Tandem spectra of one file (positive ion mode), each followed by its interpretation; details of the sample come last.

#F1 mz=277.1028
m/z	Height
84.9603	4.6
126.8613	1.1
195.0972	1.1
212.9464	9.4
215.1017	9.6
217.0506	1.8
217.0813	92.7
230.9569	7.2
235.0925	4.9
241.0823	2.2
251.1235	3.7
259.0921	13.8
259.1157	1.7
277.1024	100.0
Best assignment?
Tentative formulas, best first: C12H22O3PS+, score 0.15. Mass differences fit H2O to 259.0921, C2H4O2 to 217.0813. It comes off at 4.8 min.

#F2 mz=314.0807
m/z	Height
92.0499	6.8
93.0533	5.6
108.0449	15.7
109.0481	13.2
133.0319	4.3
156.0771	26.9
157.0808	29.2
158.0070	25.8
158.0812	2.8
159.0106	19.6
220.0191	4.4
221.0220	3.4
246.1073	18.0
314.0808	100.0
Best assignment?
Fragments with one fitting formula: 156.0771 C6H10N3O2+, 108.0449 C6H6NO+, 92.0499 C6H6N+. It comes off at 5.5 min.

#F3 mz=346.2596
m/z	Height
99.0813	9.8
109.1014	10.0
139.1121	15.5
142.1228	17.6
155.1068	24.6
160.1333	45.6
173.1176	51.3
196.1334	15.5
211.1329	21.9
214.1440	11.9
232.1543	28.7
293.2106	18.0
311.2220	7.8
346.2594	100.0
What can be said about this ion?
Ion C18H36NO5+, likely [M+H]+ of C18H35NO5; structure open. Confidence 0.87. It comes off at 5.7 min.
Fragment ions: 346.2594 C18H36NO5+ (precursor) | 311.2220 C18H31O4+ | 232.1543 C11H22NO4+ | 214.1440 C11H20NO3+ | 173.1176 C9H17O3+ | 160.1333 C8H18NO2+ | 155.1068 C9H15O2+ | 142.1228 C8H16NO+ | 139.1121 C9H15O+ | 109.1014 C8H13+ | 99.0813 C6H11O+

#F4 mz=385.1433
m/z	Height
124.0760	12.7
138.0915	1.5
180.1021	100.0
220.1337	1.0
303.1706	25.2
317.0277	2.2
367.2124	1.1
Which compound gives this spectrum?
Tentative formulas, best first: C17H25N2O6S+, score 0.59. If right, neutral C17H24N2O6S, [M+H]+. If C17H25N2O6S+: fragment formulas: 303.1706 C17H23N2O3+, 180.1021 C10H14NO2+, 124.0760 C7H10NO+. It comes off at 4.8 min.

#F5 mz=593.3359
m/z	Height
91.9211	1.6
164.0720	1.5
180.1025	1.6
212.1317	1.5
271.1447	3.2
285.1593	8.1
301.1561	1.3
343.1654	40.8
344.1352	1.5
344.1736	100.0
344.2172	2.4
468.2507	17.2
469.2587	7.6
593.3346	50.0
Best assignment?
Ion C33H45N4O6+, likely [M+H]+ of C33H44N4O6; structure open. Class: Tetrapyrroles and derivatives. Confidence 0.73. It comes off at 5.8 min.
Fragment ions: 593.3346 C33H45N4O6+ (precursor) | 468.2507 C26H34N3O5+ | 344.1736 C19H24N2O4+• | 343.1654 C19H23N2O4+
Chance of each structure for C33H44N4O6 [M+H]+: CCC1=C(C)C(Cc2[nH]c(C=C3N=C(CC4NC(=O)C(C)C4CC)C(C)=C3CCC(=O)O)c(CCC(=O)O)c2C)NC1=O (in silico), p=0.16 | none of these, p=0.84

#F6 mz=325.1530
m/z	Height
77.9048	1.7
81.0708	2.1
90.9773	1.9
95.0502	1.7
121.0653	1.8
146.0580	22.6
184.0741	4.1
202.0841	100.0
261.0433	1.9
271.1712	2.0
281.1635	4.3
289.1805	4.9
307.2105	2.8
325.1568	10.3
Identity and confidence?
Ion C17H22N2NaO3+, likely [M+Na]+ of C17H22N2O3; structure open. Confidence 0.71. It comes off at 4.8 min.
Fragment ions: 325.1568 C17H22N2NaO3+ (precursor) | 281.1635 C16H22N2NaO+ | 202.0841 C10H13NNaO2+ | 184.0741 C10H11NNaO+ | 146.0580 C7H9NNaO+

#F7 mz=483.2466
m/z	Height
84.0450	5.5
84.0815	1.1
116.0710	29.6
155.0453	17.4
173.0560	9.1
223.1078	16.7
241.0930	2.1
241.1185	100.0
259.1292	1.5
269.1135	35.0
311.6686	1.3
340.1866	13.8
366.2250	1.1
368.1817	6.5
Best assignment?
Fragments with one fitting formula: 173.0560 C6H9N2O4+, 155.0453 C6H7N2O3+, 116.0710 C5H10NO2+, 84.0450 C4H6NO+. It comes off at 5.7 min.

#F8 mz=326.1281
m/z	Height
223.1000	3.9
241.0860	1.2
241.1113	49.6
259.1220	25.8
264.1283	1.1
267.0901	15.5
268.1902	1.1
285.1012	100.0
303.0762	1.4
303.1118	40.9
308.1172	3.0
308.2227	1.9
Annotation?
Reads as metal adduct ion. Confidence 0.54. It comes off at 5.0 min.

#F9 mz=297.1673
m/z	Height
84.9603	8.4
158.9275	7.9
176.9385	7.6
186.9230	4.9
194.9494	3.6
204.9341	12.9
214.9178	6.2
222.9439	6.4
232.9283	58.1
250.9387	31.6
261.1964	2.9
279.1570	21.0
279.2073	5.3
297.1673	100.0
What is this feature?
Reads as inorganic or metal-containing ion. Confidence 0.80. It comes off at 4.9 min.

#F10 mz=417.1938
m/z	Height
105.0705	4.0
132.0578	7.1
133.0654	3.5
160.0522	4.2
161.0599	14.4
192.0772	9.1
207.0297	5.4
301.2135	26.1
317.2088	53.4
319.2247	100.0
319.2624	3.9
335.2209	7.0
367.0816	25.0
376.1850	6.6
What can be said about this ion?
Ion formula probably C18H34NaO7S+. Confidence 0.66. It comes off at 5.8 min.
Fragment ions: 335.2209 C18H32NaO4+ | 319.2247 C18H32NaO3+ | 161.0599 C10H9O2+ | 105.0705 C8H9+
Chance of each structure for C18H34O7S [M+Na]+: 8-(3-octyloxiran-2-yl)-8-sulfooctaneperoxoic acid, CCCCCCCCC1OC1C(CCCCCCC(=O)OO)S(=O)(=O)O, p=0.08 | 9-(3-heptyloxiran-2-yl)-9-sulfononaneperoxoic acid, CCCCCCCC1OC1C(CCCCCCCC(=O)OO)S(=O)(=O)O, p=0.07 | 10-hydroxy-11-(3-pentyloxiran-2-yl)-9-sulfoundecanoic acid, CCCCCC1OC1CC(O)C(CCCCCCCC(=O)O)S(=O)(=O)O, p=0.06 | none of these, p=0.79

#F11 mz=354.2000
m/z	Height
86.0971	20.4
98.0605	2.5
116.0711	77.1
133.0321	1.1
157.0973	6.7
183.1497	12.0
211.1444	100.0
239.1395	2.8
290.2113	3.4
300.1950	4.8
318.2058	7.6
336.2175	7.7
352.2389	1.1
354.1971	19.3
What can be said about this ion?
Ion C17H28N3O5+, likely [M+H]+ of C17H27N3O5; structure open. Confidence 0.74. It comes off at 5.8 min.
Fragment ions: 211.1444 C11H19N2O2+ | 183.1497 C10H19N2O+ | 157.0973 C7H13N2O2+ | 116.0711 C5H10NO2+ | 86.0971 C5H12N+

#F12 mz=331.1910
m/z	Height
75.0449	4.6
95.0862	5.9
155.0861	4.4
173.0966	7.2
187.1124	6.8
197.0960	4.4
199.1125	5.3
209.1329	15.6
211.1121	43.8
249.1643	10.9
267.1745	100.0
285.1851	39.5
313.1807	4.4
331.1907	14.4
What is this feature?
Tentatively 15-Hydroxy-7-oxodehydroabietic acid, CC(C)(O)c1ccc2c(c1)C(=O)CC1C(C)(C(=O)O)CCCC21C or a related isomer (C20H26O4, [M+H]+). Class: Prenol lipids. Confidence 0.66. It comes off at 5.8 min.
Fragment ions: 331.1907 C20H27O4+ (precursor) | 313.1807 C20H25O3+ | 285.1851 C19H25O2+ | 267.1745 C19H23O+ | 249.1643 C19H21+ | 211.1121 C15H15O+ | 209.1329 C16H17+ | 199.1125 C14H15O+ | 197.0960 C14H13O+ | 187.1124 C13H15O+ | 173.0966 C12H13O+ | 155.0861 C12H11+ | 95.0862 C7H11+ | 75.0449 C3H7O2+
Chance of each structure for C20H26O4 [M+H]+: 15-Hydroxy-7-oxodehydroabietic acid, CC(C)(O)c1ccc2c(c1)C(=O)CC1C(C)(C(=O)O)CCCC21C, p=0.24 | C=C(CO)c1ccc2c(c1)C(O)CC1C(C)(C(=O)O)CCCC21C, p=0.12 | none of these, p=0.64

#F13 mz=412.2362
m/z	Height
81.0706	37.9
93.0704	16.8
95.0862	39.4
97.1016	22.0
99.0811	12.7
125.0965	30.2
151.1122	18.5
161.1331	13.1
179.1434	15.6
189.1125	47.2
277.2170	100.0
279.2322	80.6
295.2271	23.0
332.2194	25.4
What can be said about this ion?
Ion formula probably C18H38NO7S+. Confidence 0.72. It comes off at 5.6 min.
Fragment ions: 189.1125 C9H17O4+ | 179.1434 C12H19O+ | 161.1331 C12H17+ | 151.1122 C10H15O+ | 125.0965 C8H13O+ | 99.0811 C6H11O+ | 97.1016 C7H13+ | 95.0862 C7H11+ | 93.0704 C7H9+ | 81.0706 C6H9+

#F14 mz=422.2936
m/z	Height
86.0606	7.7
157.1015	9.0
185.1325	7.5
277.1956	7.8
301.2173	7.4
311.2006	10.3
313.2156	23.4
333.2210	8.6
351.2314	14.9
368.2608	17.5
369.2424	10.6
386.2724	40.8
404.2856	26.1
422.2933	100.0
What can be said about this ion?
Mass differences fit 2 H2O to 386.2724. Fragments with one fitting formula: 157.1015 C12H13+, 86.0606 C4H8NO+. It comes off at 5.4 min.

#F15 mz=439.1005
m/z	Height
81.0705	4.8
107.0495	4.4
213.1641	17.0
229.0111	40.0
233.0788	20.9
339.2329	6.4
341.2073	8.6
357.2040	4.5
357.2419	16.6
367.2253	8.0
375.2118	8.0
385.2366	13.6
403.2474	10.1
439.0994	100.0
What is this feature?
Tentatively Cleomiscosin C, COc1cc(C2Oc3c(OC)cc4ccc(=O)oc4c3OC2CO)cc(OC)c1O or a related isomer (C21H20O9, [M+Na]+). It comes off at 5.8 min.

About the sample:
Sample origin: Mus musculus
MS platform: Q Exactive
Run details: health: healthy; method: C18 reverse phase, positive ESI, Q Exactive; extract: methanol-water (4:1); material: feces
Data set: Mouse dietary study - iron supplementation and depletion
Tags: Dietary study, iron, metals
